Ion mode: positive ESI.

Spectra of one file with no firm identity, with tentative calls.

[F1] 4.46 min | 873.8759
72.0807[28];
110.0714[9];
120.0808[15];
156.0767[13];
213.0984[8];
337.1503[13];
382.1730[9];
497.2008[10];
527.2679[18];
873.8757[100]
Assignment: By mass alone: 156.0767 C6H10N3O2+, 120.0808 C8H10N+, 72.0807 C4H10N+. Possible markers: 120.0808 (phenylalanine immonium).

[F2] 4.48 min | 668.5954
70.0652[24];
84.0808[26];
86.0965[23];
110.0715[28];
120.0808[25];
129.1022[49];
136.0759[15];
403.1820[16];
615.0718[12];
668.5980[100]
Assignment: By mass alone: 129.1022 C6H13N2O+, 110.0715 C5H8N3+, 84.0808 C5H10N+. Possible markers: 110.0715 (histidine immonium), 84.0808 (lysine or pipecolate immonium).

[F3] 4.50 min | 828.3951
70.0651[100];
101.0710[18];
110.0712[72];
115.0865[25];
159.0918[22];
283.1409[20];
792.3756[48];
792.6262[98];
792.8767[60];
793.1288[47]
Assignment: Mass differences fit 2 H2O to 792.3756. By mass alone: 115.0865 C5H11N2O+, 110.0712 C5H8N3+, 70.0651 C4H8N+. Possible markers: 110.0712 (histidine immonium), 70.0651 (proline immonium).

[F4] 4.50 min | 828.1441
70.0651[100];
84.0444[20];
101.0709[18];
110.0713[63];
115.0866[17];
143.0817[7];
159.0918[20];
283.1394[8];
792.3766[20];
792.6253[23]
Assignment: By mass alone: 159.0918 C10H11N2+, 110.0713 C5H8N3+, 70.0651 C4H8N+. Possible markers: 159.0918 (tryptophan immonium), 110.0713 (histidine immonium), 70.0651 (proline immonium).

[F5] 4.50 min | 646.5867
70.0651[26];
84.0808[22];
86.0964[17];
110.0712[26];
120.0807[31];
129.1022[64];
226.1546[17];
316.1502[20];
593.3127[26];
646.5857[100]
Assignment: By mass alone: 129.1022 C6H13N2O+, 120.0807 C8H10N+, 110.0712 C5H8N3+. Possible markers: 120.0807 (phenylalanine immonium), 110.0712 (histidine immonium).

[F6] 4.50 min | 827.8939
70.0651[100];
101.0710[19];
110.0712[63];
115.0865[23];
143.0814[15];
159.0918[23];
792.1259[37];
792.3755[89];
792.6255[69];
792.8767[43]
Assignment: By mass alone: 159.0918 C10H11N2+, 110.0712 C5H8N3+, 70.0651 C4H8N+. Possible markers: 159.0918 (tryptophan immonium), 110.0712 (histidine immonium), 70.0651 (proline immonium).

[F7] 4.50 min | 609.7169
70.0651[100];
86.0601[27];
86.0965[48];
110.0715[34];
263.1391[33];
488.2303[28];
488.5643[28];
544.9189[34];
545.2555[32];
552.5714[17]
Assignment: By mass alone: 110.0715 C5H8N3+, 86.0965 C5H12N+, 70.0651 C4H8N+. Possible markers: 110.0715 (histidine immonium), 86.0965 (leucine or isoleucine immonium), 70.0651 (proline immonium).

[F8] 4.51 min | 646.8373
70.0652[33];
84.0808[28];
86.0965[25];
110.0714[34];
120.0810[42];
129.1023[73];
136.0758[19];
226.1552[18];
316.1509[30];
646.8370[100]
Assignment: By mass alone: 129.1023 C6H13N2O+, 120.0810 C8H10N+, 110.0714 C5H8N3+. Possible markers: 120.0810 (phenylalanine immonium), 110.0714 (histidine immonium).

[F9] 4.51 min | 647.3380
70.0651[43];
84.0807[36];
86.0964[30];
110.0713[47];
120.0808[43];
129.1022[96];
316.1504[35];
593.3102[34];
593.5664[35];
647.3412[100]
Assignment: By mass alone: 129.1022 C6H13N2O+, 110.0713 C5H8N3+, 70.0651 C4H8N+. Possible markers: 110.0713 (histidine immonium), 70.0651 (proline immonium).

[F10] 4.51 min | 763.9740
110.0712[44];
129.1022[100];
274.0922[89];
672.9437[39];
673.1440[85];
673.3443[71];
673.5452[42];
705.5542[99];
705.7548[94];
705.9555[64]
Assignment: By mass alone: 129.1022 C6H13N2O+, 110.0712 C5H8N3+. Possible markers: 110.0712 (histidine immonium).

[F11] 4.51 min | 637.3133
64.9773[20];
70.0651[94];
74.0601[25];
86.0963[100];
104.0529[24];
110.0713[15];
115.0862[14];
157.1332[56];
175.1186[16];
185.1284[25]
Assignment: By mass alone: 157.1332 C8H17N2O+, 86.0963 C5H12N+, 70.0651 C4H8N+. Possible markers: 86.0963 (leucine or isoleucine immonium), 70.0651 (proline immonium).

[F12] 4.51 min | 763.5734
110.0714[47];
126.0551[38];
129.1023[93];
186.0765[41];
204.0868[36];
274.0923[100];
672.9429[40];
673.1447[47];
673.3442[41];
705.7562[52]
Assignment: By mass alone: 129.1023 C6H13N2O+, 126.0551 C6H8NO2+, 110.0714 C5H8N3+. Possible markers: 110.0714 (histidine immonium).

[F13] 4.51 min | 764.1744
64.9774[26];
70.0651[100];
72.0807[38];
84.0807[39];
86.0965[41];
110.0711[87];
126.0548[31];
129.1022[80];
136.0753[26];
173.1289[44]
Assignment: By mass alone: 129.1022 C6H13N2O+, 110.0711 C5H8N3+, 70.0651 C4H8N+. Possible markers: 110.0711 (histidine immonium), 70.0651 (proline immonium).

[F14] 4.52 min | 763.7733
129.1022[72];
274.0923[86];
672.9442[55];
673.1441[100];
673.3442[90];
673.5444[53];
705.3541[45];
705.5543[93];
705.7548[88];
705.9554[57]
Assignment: By mass alone: 129.1022 C6H13N2O+.

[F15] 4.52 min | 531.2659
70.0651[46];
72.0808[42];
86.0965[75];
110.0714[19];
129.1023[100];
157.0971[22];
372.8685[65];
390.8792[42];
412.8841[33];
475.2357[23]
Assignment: By mass alone: 129.1023 C6H13N2O+, 86.0965 C5H12N+, 70.0651 C4H8N+. Possible markers: 86.0965 (leucine or isoleucine immonium), 70.0651 (proline immonium).
